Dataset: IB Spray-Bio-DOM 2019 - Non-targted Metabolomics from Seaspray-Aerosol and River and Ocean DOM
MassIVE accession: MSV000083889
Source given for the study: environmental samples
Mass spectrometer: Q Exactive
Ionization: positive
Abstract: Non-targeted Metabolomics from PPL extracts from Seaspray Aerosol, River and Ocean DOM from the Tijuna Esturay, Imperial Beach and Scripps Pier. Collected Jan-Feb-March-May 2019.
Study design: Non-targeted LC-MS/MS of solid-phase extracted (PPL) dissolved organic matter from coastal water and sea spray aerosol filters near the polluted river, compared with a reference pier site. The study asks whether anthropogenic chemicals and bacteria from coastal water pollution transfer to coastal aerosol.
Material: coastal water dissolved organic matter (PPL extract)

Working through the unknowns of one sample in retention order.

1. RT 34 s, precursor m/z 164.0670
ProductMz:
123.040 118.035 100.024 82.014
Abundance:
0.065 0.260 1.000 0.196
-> Probably not a sample metabolite as such: magnesium adduct ion, MgC6H10N3O+.

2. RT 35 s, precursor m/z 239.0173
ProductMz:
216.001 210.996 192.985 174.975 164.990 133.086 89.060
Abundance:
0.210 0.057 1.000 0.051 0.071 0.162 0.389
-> Probably not a sample metabolite as such: calcium adduct ion, CaC8H11N2O2S+.

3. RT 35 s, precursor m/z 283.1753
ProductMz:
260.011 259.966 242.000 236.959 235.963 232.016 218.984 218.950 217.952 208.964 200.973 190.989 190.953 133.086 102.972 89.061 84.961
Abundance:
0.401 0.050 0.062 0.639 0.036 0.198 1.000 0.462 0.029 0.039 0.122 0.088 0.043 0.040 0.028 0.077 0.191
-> The ion is C12H27O7+. A better scan would help confirm this. Much of the strong signal is not assigned to this ion.

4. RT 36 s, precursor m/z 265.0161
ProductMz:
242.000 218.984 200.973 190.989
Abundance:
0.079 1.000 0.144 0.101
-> Likely metal adduct ion.

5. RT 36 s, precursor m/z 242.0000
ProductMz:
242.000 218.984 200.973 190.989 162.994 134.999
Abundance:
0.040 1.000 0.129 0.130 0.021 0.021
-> Likely inorganic or metal-containing ion.

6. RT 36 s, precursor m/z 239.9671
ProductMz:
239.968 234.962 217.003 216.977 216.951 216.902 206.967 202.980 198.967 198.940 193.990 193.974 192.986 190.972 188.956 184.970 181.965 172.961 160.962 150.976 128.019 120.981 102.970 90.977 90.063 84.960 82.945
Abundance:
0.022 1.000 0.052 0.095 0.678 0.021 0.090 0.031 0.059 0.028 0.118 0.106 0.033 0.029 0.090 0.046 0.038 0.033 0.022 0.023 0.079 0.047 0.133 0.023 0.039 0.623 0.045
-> Likely inorganic or metal-containing ion.

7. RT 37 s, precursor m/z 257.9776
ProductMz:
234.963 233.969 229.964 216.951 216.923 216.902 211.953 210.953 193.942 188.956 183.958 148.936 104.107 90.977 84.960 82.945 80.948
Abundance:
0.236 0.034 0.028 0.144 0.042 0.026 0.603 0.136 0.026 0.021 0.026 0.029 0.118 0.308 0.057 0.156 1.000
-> Likely inorganic or metal-containing ion.

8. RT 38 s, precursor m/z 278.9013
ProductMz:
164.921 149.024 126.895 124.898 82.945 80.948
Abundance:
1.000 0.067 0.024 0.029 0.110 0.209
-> Likely inorganic or metal-containing ion.

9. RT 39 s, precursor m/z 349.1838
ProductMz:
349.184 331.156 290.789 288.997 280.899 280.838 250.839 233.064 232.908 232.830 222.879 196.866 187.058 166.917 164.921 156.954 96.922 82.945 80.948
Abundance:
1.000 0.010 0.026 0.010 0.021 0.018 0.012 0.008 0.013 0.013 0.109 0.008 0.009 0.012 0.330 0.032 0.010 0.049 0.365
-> The ion is C14H30NaO8+. This ion alone may not settle the call.

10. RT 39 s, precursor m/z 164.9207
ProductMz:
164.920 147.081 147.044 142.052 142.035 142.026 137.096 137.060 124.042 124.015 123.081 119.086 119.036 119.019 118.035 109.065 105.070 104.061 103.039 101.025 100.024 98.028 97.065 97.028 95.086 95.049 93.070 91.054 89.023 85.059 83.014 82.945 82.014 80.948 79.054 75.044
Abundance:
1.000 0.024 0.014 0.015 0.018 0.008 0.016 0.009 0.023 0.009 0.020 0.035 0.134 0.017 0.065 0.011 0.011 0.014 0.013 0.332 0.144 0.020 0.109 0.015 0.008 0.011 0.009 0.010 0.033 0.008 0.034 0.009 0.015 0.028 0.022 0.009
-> Not annotated.

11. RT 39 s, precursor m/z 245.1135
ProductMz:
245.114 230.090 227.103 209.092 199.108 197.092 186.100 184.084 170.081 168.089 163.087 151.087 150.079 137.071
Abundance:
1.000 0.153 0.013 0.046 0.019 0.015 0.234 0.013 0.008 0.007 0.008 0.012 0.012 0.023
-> Likely Palythine, COC1=C(NCC(=O)O)CC(O)(CO)CC1=N (C10H16N2O5, [M+H]+). Class: Carboxylic acids and derivatives.
Possible structures for C10H16N2O5 [M+H]+ (probability): 79% Palythine, COC1=C(NCC(=O)O)CC(O)(CO)CC1=N; 21% none of these
Peak formulas, by exact mass: 245.114 = C10H17N2O5+ precursor; 230.090 = C9H14N2O5+•; 227.103 = C10H15N2O4+ (H2O lost); 209.092 = C10H13N2O3+ (2 H2O lost); 199.108 = C9H15N2O3+ (CH2O2 lost); 197.092 = C9H13N2O3+ (CH4O2 lost); 151.087 = C8H11N2O+ (C2H6O4 lost); 137.071 = C7H9N2O+

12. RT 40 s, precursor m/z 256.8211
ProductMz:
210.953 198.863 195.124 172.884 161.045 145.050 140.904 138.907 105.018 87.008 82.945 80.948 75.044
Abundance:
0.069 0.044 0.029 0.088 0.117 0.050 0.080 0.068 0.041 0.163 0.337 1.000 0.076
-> Likely inorganic or metal-containing ion.

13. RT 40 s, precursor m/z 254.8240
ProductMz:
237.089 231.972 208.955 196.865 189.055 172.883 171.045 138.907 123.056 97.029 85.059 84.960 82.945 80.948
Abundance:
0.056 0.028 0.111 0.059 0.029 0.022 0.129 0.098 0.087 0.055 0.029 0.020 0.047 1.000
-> Likely inorganic or metal-containing ion.

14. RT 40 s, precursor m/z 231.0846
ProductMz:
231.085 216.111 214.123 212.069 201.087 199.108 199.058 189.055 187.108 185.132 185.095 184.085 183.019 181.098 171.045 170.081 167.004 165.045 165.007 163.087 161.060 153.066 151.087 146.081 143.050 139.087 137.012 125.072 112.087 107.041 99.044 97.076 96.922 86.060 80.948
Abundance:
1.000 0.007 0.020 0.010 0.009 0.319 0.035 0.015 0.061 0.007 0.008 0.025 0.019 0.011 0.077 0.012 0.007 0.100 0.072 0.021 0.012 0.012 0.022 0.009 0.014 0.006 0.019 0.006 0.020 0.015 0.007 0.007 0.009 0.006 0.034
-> Precursor loses CH4O to 199.058. Small ions: 151.087 C8H11N2O+, 112.087 C5H10N3+.

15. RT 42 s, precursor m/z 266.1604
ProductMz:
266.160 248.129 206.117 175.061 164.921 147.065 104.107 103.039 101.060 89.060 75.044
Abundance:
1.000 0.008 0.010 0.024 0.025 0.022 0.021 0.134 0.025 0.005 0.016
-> Precursor loses C6H10O5 to 104.107. Small ions: 147.065 C6H11O4+, 104.107 C5H14NO+, 103.039 C4H7O3+, 101.060 C5H9O2+, 75.044 C3H7O2+. Candidate ion formulas, none certain: C11H24NO6+, score 0.48.

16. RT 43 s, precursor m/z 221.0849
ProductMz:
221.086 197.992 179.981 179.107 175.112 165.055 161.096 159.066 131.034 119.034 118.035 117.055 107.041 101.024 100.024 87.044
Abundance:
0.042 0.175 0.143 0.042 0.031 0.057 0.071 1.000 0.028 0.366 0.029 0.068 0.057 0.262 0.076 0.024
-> C9H17O4S+; most likely C9H17O4S as [M]+. No structure assigned. A better scan would help confirm this.
Peak formulas, by exact mass: 221.086 = C9H17O4S+ precursor; 159.066 = C7H11O4+ (C2H6S lost); 119.034 = C4H7O4+; 117.055 = C5H9O3+; 101.024 = C4H5O3+
